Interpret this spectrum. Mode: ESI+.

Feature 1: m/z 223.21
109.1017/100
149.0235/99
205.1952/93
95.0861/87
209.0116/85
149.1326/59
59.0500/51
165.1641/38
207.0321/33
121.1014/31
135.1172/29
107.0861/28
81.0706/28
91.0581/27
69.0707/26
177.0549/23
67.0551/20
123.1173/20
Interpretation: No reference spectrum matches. No formula scored well. Elutes at 216 s.

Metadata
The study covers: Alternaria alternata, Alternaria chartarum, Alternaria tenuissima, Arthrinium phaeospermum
MS platform: Q Exactive Plus
Preparation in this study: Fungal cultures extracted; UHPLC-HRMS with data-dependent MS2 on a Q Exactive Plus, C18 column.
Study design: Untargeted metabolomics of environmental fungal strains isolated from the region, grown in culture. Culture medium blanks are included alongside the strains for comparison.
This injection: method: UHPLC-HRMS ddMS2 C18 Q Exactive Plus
Study: environmental fungi dataset 01
